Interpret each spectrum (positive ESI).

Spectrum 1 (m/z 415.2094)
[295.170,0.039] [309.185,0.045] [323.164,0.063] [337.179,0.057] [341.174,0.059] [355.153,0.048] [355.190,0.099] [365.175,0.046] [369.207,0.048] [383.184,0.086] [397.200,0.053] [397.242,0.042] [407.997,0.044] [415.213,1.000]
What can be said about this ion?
Ranked ion formulas (unconfirmed): C24H31O6+ 0.65. Assuming C24H31O6+: fragments: 397.200 C24H29O5+, 383.184 C23H27O5+, 365.175 C23H25O4+, 355.190 C22H27O4+, 355.153 C21H23O5+, 341.174 C21H25O4+, 337.179 C22H25O3+, 323.164 C21H23O3+, 309.185 C21H25O2+. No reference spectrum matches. Eluted at 8.9 min.

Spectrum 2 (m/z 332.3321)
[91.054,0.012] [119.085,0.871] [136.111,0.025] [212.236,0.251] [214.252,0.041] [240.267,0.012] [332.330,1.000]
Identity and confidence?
Likely dodecyl-[(4-ethylphenyl)methyl]-dimethylazanium, CCCCCCCCCCCC[N+](C)(C)Cc1ccc(CC)cc1 or a close isomer (C23H42N, [M]+). Likely class: Benzene and substituted derivatives. Eluted at 9.2 min.
Assigned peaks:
332.330 C23H42N+ (precursor)
214.252 C14H32N+ loss of C9H10
212.236 C14H30N+ loss of C9H12
119.085 C9H11+
Candidates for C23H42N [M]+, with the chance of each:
0.72 dodecyl-[(4-ethylphenyl)methyl]-dimethylazanium, CCCCCCCCCCCC[N+](C)(C)Cc1ccc(CC)cc1
0.28 not listed

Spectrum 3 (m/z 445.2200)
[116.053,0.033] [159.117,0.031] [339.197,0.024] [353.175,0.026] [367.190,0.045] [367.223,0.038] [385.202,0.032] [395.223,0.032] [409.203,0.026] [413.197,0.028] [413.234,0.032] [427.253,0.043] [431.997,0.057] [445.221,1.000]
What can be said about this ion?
Ion formula probably C25H33O7+. A better scan would help confirm this. Eluted at 9.2 min.

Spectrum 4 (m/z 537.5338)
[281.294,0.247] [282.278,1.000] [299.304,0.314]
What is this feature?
Likely N-[2-(hexadecanoylamino)ethyl]hexadecanamide, CCCCCCCCCCCCCCCC(=O)NCCNC(=O)CCCCCCCCCCCCCCC or a close isomer (C34H68N2O2, [M+H]+). Likely class: Fatty Acyls. Eluted at 11.2 min.
Assigned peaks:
299.304 C18H39N2O+
282.278 C18H36NO+
281.294 C18H37N2+
Candidates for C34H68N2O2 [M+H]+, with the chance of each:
0.73 N-[2-(hexadecanoylamino)ethyl]hexadecanamide, CCCCCCCCCCCCCCCC(=O)NCCNC(=O)CCCCCCCCCCCCCCC
0.04 2-hexyl-N-[2-(2-hexyldecanoylamino)ethyl]decanamide, CCCCCCCCC(CCCCCC)C(=O)NCCNC(=O)C(CCCCCC)CCCCCCCC
0.23 not listed

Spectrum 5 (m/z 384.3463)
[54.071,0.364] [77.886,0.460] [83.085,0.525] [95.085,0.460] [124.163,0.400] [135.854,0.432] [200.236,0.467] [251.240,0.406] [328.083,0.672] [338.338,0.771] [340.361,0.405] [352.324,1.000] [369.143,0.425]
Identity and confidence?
C23H46NO3+; most likely C23H45NO3 as [M+H]+. No structure assigned. Eluted at 11.1 min.

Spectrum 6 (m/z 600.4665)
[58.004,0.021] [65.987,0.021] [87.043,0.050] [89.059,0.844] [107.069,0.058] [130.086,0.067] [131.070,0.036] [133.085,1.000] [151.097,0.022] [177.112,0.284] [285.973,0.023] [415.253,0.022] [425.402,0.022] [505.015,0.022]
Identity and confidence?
Tentatively Polidocanol, CCCCCCCCCCCCOCCOCCOCCOCCOCCOCCOCCOCCOCCO or a related isomer (C30H62O10, [M+NH4]+). Likely class: Organooxygen compounds. Eluted at 10.1 min.
Assigned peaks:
177.112 C8H17O4+
133.085 C6H13O3+
107.069 C4H11O3+
89.059 C4H9O2+
87.043 C4H7O2+
Candidates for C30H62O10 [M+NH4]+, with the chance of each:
0.68 Polidocanol, CCCCCCCCCCCCOCCOCCOCCOCCOCCOCCOCCOCCOCCO
0.32 not listed

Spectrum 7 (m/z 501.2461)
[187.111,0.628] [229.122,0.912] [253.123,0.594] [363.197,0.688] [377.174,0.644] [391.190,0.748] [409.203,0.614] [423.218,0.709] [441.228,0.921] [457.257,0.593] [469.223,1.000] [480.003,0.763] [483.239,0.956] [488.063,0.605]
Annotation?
Ion formula probably C28H37O8+. A better scan would help confirm this. Eluted at 8.9 min.

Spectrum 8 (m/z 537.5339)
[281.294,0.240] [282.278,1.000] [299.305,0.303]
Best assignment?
Likely N-[2-(hexadecanoylamino)ethyl]hexadecanamide, CCCCCCCCCCCCCCCC(=O)NCCNC(=O)CCCCCCCCCCCCCCC or a close isomer (C34H68N2O2, [M+H]+). Likely class: Fatty Acyls. Eluted at 11.2 min.
Assigned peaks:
299.305 C18H39N2O+
282.278 C18H36NO+
281.294 C18H37N2+
Candidates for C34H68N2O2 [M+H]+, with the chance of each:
0.73 N-[2-(hexadecanoylamino)ethyl]hexadecanamide, CCCCCCCCCCCCCCCC(=O)NCCNC(=O)CCCCCCCCCCCCCCC
0.04 2-hexyl-N-[2-(2-hexyldecanoylamino)ethyl]decanamide, CCCCCCCCC(CCCCCC)C(=O)NCCNC(=O)C(CCCCCC)CCCCCCCC
0.23 not listed

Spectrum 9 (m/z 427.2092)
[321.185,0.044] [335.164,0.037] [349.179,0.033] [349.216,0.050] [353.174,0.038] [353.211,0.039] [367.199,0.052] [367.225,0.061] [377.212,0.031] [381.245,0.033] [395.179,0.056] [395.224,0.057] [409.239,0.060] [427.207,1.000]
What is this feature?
Formula: undetermined. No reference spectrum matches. Eluted at 9.3 min.

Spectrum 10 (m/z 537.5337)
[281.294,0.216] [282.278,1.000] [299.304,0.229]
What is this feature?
Likely N-[2-(hexadecanoylamino)ethyl]hexadecanamide, CCCCCCCCCCCCCCCC(=O)NCCNC(=O)CCCCCCCCCCCCCCC or a close isomer (C34H68N2O2, [M+H]+). Likely class: Fatty Acyls. Eluted at 10.9 min.
Assigned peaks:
299.304 C18H39N2O+
282.278 C18H36NO+
281.294 C18H37N2+
Candidates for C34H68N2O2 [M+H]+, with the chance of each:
0.73 N-[2-(hexadecanoylamino)ethyl]hexadecanamide, CCCCCCCCCCCCCCCC(=O)NCCNC(=O)CCCCCCCCCCCCCCC
0.04 2-hexyl-N-[2-(2-hexyldecanoylamino)ethyl]decanamide, CCCCCCCCC(CCCCCC)C(=O)NCCNC(=O)C(CCCCCC)CCCCCCCC
0.23 not listed

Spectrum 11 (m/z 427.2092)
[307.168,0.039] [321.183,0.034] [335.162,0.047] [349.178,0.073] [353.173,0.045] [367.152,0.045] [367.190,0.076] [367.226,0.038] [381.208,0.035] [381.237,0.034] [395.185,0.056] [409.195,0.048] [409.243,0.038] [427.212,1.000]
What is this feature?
Ranked ion formulas (unconfirmed): C25H31O6+ 0.46. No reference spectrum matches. Eluted at 8.9 min.

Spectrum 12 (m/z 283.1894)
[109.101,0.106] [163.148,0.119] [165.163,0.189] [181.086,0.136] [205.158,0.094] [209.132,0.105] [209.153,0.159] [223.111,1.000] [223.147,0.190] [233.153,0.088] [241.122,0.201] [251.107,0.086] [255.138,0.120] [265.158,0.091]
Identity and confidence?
The ion is C16H27O4+. A better scan would help confirm this. Eluted at 9.2 min.

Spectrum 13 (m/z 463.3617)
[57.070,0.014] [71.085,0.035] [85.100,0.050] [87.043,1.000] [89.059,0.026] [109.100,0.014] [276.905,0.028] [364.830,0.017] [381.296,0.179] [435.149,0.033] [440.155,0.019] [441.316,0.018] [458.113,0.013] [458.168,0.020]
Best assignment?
C25H51O7+; most likely C25H50O7 as [M+H]+. No structure assigned. Eluted at 10.7 min.
Assigned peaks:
87.043 C4H7O2+
85.100 C6H13+
Candidates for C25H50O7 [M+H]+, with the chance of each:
0.45 CCCCCCCCCCCCCOCCOCCOCCOCCOCCOC(C)=O
0.55 not listed

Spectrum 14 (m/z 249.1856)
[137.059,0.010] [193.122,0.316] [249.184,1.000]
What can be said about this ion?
C16H25O2+; most likely C16H24O2 as [M+H]+. No structure assigned. Eluted at 9.5 min.
Assigned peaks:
249.184 C16H25O2+ (precursor)
193.122 C12H17O2+ loss of C4H8
Candidates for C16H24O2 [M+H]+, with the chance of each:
0.33 3',5'-Bis(tert-butyl)-4'-hydroxyacetophenone, CC(=O)c1cc(C(C)(C)C)c(O)c(C(C)(C)C)c1
0.67 not listed

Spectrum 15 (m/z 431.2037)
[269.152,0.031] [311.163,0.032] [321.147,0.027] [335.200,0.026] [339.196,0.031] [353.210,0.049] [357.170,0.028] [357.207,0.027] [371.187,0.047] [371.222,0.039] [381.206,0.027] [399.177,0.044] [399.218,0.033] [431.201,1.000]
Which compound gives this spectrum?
Ion formula probably C22H32NaO7+. Eluted at 9.1 min.

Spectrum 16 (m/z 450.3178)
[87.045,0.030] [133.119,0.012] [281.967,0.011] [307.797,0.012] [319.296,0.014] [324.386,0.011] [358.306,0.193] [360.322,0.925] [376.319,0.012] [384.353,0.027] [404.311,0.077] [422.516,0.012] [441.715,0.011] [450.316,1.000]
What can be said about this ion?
Ranked ion formulas (unconfirmed): C24H45NNaO5+ 0.17. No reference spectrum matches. Eluted at 11.2 min.

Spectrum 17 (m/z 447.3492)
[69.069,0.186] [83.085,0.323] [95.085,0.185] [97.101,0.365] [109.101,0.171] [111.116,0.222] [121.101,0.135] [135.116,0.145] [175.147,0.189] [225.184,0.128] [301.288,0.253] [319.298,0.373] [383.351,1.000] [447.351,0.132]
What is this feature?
By mass alone: 135.116 C10H15+, 121.101 C9H13+, 111.116 C8H15+, 109.101 C8H13+, 97.101 C7H13+, 95.085 C7H11+, 83.085 C6H11+, 69.069 C5H9+. Ranked ion formulas (unconfirmed): C25H51O4S+ 0.48. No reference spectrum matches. Eluted at 11.1 min.

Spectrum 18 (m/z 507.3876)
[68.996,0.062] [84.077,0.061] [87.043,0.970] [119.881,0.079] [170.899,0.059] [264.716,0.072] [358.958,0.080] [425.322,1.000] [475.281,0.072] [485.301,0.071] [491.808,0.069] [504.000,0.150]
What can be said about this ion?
The ion is C27H55O8+. A better scan would help confirm this. Eluted at 10.7 min.

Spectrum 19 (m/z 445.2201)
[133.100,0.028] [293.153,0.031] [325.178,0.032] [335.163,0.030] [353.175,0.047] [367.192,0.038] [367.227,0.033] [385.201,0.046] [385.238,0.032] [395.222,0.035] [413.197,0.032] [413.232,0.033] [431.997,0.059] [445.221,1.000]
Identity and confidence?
Ion formula probably C25H33O7+. A better scan would help confirm this. Eluted at 9.1 min.
Assigned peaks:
445.221 C25H33O7+ (precursor)
385.201 C23H29O5+ loss of C2H4O2
335.163 C22H23O3+ loss of C3H10O4
325.178 C21H25O3+ loss of C4H8O4
293.153 C20H21O2+ loss of C5H12O5
133.100 C10H13+

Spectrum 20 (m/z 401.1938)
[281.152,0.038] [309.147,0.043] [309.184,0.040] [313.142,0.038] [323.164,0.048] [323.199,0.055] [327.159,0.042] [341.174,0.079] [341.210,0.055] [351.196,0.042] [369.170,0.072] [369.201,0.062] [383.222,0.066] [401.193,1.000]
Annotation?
Formula: undetermined. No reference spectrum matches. Eluted at 8.9 min.

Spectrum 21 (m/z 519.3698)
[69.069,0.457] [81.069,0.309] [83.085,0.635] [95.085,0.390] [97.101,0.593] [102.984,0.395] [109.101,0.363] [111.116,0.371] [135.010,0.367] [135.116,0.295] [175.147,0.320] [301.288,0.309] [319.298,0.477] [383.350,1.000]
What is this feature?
By mass alone: 135.116 C10H15+, 111.116 C8H15+, 109.101 C8H13+, 97.101 C7H13+, 95.085 C7H11+, 83.085 C6H11+, 81.069 C6H9+, 69.069 C5H9+. Ranked ion formulas (unconfirmed): C28H55O6S+ 0.42. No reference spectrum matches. Eluted at 11.0 min.

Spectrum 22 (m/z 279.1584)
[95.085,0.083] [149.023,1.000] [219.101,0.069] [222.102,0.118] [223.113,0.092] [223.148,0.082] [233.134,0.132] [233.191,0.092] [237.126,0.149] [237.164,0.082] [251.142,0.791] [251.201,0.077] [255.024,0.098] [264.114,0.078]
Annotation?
C16H23O4+; most likely C16H22O4 as [M+H]+. No structure assigned. Eluted at 9.8 min.

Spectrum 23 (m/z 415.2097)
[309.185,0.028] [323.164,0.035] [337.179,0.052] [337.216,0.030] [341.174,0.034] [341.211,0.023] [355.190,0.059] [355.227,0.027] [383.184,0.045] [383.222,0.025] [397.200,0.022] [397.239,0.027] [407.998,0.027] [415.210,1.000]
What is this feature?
Formula: undetermined. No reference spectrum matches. Eluted at 9.0 min.

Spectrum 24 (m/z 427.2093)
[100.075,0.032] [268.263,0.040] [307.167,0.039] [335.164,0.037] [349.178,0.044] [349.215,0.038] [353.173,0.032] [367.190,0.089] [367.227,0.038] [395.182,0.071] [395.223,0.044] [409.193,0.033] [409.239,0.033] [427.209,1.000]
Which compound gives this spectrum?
Ion formula probably C25H31O6+. May be an in-source fragment. Eluted at 9.1 min.
Assigned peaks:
427.209 C25H31O6+ (precursor)
367.190 C23H27O4+ loss of C2H4O2
353.173 C22H25O4+ loss of C3H6O2
349.215 C24H29O2+ loss of CH2O4
349.178 C23H25O3+ loss of C2H6O3
335.164 C22H23O3+ loss of C3H8O3
307.167 C21H23O2+ loss of C4H8O4

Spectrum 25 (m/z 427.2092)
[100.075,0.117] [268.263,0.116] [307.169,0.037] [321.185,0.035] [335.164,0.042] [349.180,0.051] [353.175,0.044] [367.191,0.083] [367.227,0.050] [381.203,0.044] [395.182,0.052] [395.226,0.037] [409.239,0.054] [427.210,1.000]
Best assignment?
Ion formula probably C25H31O6+. May be an in-source fragment. Eluted at 9.1 min.

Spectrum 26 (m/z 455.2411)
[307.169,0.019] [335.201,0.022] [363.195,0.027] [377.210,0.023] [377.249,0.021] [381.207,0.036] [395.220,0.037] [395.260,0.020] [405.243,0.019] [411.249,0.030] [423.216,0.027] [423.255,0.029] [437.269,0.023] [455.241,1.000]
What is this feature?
Ion formula probably C27H35O6+. Eluted at 9.7 min.

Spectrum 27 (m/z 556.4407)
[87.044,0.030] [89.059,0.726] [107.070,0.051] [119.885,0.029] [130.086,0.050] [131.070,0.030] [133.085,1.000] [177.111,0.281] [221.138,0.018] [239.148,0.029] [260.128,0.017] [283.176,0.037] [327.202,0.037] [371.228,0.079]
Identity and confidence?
Likely Octaethylene glycol monododecyl ether, CCCCCCCCCCCCOCCOCCOCCOCCOCCOCCOCCOCCO or a close isomer (C28H58O9, [M+NH4]+). Likely class: Organooxygen compounds. Eluted at 10.1 min.
Assigned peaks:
177.111 C8H17O4+
133.085 C6H13O3+
107.070 C4H11O3+
89.059 C4H9O2+
Candidates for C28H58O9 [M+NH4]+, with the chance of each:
0.70 Octaethylene glycol monododecyl ether, CCCCCCCCCCCCOCCOCCOCCOCCOCCOCCOCCOCCO
0.30 not listed

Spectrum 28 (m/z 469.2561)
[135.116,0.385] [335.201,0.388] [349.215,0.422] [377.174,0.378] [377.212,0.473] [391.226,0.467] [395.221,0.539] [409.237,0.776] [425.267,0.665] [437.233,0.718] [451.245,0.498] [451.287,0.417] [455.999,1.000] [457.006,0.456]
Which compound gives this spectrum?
Neutral losses: H2O to 451.245, CO2 to 425.267. By mass alone: 135.116 C10H15+. Formula: undetermined. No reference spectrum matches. Eluted at 9.7 min.

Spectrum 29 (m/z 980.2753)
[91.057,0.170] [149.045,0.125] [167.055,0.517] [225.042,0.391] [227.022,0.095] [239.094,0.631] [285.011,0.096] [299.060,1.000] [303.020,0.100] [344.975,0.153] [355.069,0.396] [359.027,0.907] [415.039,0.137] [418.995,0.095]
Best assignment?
Reads as siloxane background ion. Eluted at 11.3 min.

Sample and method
Source given for the study: environmental samples
Mass spectrometer: Q Exactive
This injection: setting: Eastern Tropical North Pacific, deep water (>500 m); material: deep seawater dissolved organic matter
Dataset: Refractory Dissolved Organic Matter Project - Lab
Keywords: dissolved organic matter
MassIVE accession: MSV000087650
